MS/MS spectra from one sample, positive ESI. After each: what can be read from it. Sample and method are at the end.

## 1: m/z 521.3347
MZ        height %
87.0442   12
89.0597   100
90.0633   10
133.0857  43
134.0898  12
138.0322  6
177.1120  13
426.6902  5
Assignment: Likely undecaethylene glycol, OCCOCCOCCOCCOCCOCCOCCOCCOCCOCCOCCO (C22H46O12, [M+NH4]+). What was isolated is the M+1 isotope of that ion. Confidence 0.75. Eluted at 3.6 min.

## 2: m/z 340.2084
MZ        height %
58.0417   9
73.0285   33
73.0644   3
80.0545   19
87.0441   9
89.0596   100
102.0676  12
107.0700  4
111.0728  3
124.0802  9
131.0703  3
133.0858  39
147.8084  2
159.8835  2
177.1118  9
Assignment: Low-mass fragments fit 133.0858 C6H13O3+, 89.0596 C4H9O2+, 87.0441 C4H7O2+, 73.0285 C3H5O2+. Possible markers: 133.0858 (polyethylene glycol unit), 89.0596 (polyethylene glycol unit). Formula: undetermined. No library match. Eluted at 3.6 min.

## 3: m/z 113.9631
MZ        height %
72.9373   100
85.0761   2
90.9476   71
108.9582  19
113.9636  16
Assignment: Likely iron adduct ion: FeC2H4NO+. Confidence 0.97. Eluted at 3.6 min.

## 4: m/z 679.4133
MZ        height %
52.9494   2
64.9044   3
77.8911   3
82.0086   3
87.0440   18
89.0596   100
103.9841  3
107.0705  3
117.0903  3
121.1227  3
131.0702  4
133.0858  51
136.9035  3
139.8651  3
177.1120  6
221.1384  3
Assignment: Likely HO-PEG15-OH, OCCOCCOCCOCCOCCOCCOCCOCCOCCOCCOCCOCCOCCOCCOCCO (C30H62O16, [M+H]+). Class: Organooxygen compounds. Confidence 0.85. Eluted at 3.6 min.
Possible structures for C30H62O16 [M+H]+ (probability): 0.85 HO-PEG15-OH, OCCOCCOCCOCCOCCOCCOCCOCCOCCOCCOCCOCCOCCOCCOCCO; 0.15 something else
Peak assignments: 87.0440 C4H7O2+; 89.0596 C4H9O2+ (*CCOCCO); 131.0702 C6H11O3+; 133.0858 C6H13O3+ (*CCOCCOCCO); 177.1120 C8H17O4+ (*CCOCCOCCOCCO)

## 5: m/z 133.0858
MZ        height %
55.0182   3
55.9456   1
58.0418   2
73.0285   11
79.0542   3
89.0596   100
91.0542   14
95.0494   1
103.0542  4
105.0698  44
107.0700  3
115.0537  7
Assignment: The ion is C6H13O3+. Confidence 0.99. Eluted at 3.7 min.
Possible structures (probability): 0.30 Triethylene glycol, OCCOCCOCCO as [M+H-H2O]+; 0.11 Paraldehyde, CC1OC(C)OC(C)O1 as [M+H]+; 0.07 9-Crown-3, C1COCCOCCO1 as [M+H]+; 0.52 something else
Peak assignments: 73.0285 C3H5O2+ (C3H8O lost); 89.0596 C4H9O2+ (C2H4O lost)

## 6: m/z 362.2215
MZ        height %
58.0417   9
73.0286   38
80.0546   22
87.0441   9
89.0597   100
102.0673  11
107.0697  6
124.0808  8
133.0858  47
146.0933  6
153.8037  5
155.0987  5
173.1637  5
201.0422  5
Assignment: Low-mass fragments fit 133.0858 C6H13O3+, 107.0697 C4H11O3+, 89.0597 C4H9O2+, 87.0441 C4H7O2+, 73.0286 C3H5O2+. Possible markers: 133.0858 (polyethylene glycol unit), 89.0597 (polyethylene glycol unit). Formula: undetermined. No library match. Eluted at 3.7 min.

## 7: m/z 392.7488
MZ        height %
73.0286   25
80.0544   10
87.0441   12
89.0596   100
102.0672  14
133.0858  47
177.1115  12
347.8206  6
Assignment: Low-mass fragments fit 133.0858 C6H13O3+, 89.0596 C4H9O2+, 87.0441 C4H7O2+, 73.0286 C3H5O2+. Possible markers: 133.0858 (polyethylene glycol unit), 89.0596 (polyethylene glycol unit). Formula: undetermined. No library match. Eluted at 3.8 min.

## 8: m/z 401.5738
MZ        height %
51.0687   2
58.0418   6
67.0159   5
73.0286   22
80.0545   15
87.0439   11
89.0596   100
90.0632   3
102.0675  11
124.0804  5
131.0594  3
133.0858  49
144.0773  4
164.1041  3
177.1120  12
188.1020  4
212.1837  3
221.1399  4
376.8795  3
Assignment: Low-mass fragments fit 133.0858 C6H13O3+, 89.0596 C4H9O2+, 87.0439 C4H7O2+, 73.0286 C3H5O2+. Possible markers: 133.0858 (polyethylene glycol unit), 89.0596 (polyethylene glycol unit). Formula: undetermined. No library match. Eluted at 3.8 min.

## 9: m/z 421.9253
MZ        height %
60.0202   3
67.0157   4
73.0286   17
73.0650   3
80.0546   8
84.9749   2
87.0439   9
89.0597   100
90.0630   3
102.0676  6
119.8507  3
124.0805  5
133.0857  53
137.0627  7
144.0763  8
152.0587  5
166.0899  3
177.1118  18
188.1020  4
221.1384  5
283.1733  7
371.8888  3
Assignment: Low-mass fragments fit 144.0763 C5H10N3O2+, 133.0857 C6H13O3+, 89.0597 C4H9O2+, 87.0439 C4H7O2+, 73.0286 C3H5O2+. Possible markers: 133.0857 (polyethylene glycol unit), 89.0597 (polyethylene glycol unit). Formula: undetermined. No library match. Eluted at 3.8 min.

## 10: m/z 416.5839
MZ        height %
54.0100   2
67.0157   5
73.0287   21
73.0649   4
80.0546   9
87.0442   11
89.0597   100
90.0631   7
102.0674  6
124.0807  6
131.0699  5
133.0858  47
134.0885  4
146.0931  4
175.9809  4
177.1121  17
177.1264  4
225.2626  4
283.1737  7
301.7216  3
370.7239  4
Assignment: Low-mass fragments fit 133.0858 C6H13O3+, 131.0699 C6H11O3+, 89.0597 C4H9O2+, 87.0442 C4H7O2+, 73.0287 C3H5O2+. Possible markers: 133.0858 (polyethylene glycol unit), 89.0597 (polyethylene glycol unit). Formula: undetermined. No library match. Eluted at 3.8 min.

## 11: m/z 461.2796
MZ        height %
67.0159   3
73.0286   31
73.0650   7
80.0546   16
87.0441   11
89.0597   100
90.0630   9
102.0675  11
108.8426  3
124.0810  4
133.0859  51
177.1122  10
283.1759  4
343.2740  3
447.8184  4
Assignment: Ion C19H42NO11+, likely [M+NH4]+ of C19H38O11; structure open. What was isolated is the M+1 isotope of that ion. Confidence 0.81. Eluted at 3.9 min.

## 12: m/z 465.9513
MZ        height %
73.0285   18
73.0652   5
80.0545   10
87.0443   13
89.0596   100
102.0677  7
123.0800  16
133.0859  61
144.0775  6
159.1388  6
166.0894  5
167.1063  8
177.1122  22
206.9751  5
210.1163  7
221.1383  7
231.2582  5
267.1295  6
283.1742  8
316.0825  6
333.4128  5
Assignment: Low-mass fragments fit 133.0859 C6H13O3+, 123.0800 C8H11O+, 89.0596 C4H9O2+, 87.0443 C4H7O2+, 73.0652 C4H9O+, 73.0285 C3H5O2+. Possible markers: 133.0859 (polyethylene glycol unit), 89.0596 (polyethylene glycol unit). Formula: undetermined. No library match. Eluted at 3.9 min.

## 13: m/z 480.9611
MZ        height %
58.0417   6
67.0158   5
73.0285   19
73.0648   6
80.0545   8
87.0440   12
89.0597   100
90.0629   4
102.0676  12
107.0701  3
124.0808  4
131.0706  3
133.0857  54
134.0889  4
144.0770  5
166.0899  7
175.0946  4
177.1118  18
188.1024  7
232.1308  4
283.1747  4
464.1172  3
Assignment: Low-mass fragments fit 133.0857 C6H13O3+, 89.0597 C4H9O2+, 87.0440 C4H7O2+, 73.0648 C4H9O+, 73.0285 C3H5O2+. Possible markers: 133.0857 (polyethylene glycol unit), 89.0597 (polyethylene glycol unit). Formula: undetermined. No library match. Eluted at 3.9 min.

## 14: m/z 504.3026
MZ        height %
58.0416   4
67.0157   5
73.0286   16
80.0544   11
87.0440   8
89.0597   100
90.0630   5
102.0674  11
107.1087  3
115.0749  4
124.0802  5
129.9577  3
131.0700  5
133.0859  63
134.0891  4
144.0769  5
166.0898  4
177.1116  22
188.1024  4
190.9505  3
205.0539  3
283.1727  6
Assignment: Ion C21H46NO12+, likely [M+NH4]+ of C21H42O12; structure open. Class: Carboxylic acids and derivatives. Confidence 0.89. Eluted at 4.0 min.
Peak assignments: 73.0286 C3H5O2+; 87.0440 C4H7O2+; 89.0597 C4H9O2+; 131.0700 C6H11O3+; 133.0859 C6H13O3+; 177.1116 C8H17O4+

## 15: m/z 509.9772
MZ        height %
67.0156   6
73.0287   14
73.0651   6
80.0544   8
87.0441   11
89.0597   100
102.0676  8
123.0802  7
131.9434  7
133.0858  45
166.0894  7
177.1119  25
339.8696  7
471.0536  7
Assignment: Low-mass fragments fit 133.0858 C6H13O3+, 123.0802 C8H11O+, 89.0597 C4H9O2+, 87.0441 C4H7O2+, 73.0651 C4H9O+, 73.0287 C3H5O2+. Possible markers: 133.0858 (polyethylene glycol unit), 89.0597 (polyethylene glycol unit). Formula: undetermined. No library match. Eluted at 4.0 min.

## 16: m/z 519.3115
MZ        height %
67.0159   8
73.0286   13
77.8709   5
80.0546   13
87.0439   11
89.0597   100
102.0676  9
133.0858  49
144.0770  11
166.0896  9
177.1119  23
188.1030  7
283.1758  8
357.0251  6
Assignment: Low-mass fragments fit 144.0770 C5H10N3O2+, 133.0858 C6H13O3+, 89.0597 C4H9O2+, 87.0439 C4H7O2+, 73.0286 C3H5O2+. Possible markers: 133.0858 (polyethylene glycol unit), 89.0597 (polyethylene glycol unit). Formula: undetermined. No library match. Eluted at 4.0 min.

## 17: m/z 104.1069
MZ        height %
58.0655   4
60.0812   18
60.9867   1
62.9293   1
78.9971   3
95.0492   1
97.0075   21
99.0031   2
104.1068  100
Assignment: The ion is C5H14NO+. Eluted at 4.2 min.

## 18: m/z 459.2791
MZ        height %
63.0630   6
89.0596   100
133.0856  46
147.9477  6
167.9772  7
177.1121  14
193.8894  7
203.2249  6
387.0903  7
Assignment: [M+H]+ of C20H42O11; probably decaethylene glycol, OCCOCCOCCOCCOCCOCCOCCOCCOCCOCCO or a near isomer. Class: Organooxygen compounds. Confidence 0.86. Eluted at 4.4 min.
Possible structures for C20H42O11 [M+H]+ (probability): 0.44 decaethylene glycol, OCCOCCOCCOCCOCCOCCOCCOCCOCCOCCO; 0.56 something else
Peak assignments: 89.0596 C4H9O2+; 133.0856 C6H13O3+; 177.1121 C8H17O4+

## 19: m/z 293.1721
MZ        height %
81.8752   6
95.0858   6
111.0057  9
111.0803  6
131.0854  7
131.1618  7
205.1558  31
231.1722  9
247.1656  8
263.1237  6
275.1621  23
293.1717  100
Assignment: Ion C15H26NaO4+, likely [M+Na]+ of C15H26O4; structure open. Confidence 0.81. Eluted at 4.4 min.
Peak assignments: 95.0858 C7H11+; 111.0057 C3H4NaO3+; 111.0803 C7H11O+; 131.0854 C10H11+; 205.1558 C12H22NaO+ (C3H4O3 lost); 231.1722 C14H24NaO+ (CH2O3 lost); 275.1621 C15H24NaO3+ (H2O lost); 293.1717 precursor

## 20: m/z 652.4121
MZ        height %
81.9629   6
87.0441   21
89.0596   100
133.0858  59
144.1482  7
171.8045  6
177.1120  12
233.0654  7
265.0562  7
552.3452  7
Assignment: Likely HO-PEG14-OH, OCCOCCOCCOCCOCCOCCOCCOCCOCCOCCOCCOCCOCCOCCO (C28H58O15, [M+NH4]+). Confidence 0.84. Eluted at 4.7 min.
Possible structures for C28H58O15 [M+NH4]+ (probability): 0.84 HO-PEG14-OH, OCCOCCOCCOCCOCCOCCOCCOCCOCCOCCOCCOCCOCCOCCO; 0.16 something else
Peak assignments: 87.0441 C4H7O2+; 89.0596 C4H9O2+ (*CCOCCO); 133.0858 C6H13O3+ (*CCOCCOCCO); 177.1120 C8H17O4+ (*CCOCCOCCOCCO); 233.0654 C9H13O7+

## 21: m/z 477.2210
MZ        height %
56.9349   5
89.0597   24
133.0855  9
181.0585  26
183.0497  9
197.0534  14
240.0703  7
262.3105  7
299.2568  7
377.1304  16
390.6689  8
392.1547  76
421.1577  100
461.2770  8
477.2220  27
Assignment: Mass differences fit C4H8 to 421.1577. Low-mass fragments fit 133.0855 C6H13O3+, 89.0597 C4H9O2+. Possible markers: 89.0597 (polyethylene glycol unit). Formula candidates: C22H34N2NaO8+ 0.10. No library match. Eluted at 5.2 min.

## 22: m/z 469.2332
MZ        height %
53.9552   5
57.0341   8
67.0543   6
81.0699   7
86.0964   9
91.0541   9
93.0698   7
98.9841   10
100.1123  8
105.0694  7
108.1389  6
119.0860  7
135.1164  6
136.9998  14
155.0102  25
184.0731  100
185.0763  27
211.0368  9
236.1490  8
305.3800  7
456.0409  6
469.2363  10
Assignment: Low-mass fragments fit 135.1164 C10H15+, 119.0860 C9H11+, 105.0694 C8H9+, 100.1123 C6H14N+, 93.0698 C7H9+, 91.0541 C7H7+, 86.0964 C5H12N+, 81.0699 C6H9+, 67.0543 C5H7+. Formula: undetermined. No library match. Eluted at 5.6 min.

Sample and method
Source given for the study: environmental samples
Mass spectrometer: Q Exactive
Preparation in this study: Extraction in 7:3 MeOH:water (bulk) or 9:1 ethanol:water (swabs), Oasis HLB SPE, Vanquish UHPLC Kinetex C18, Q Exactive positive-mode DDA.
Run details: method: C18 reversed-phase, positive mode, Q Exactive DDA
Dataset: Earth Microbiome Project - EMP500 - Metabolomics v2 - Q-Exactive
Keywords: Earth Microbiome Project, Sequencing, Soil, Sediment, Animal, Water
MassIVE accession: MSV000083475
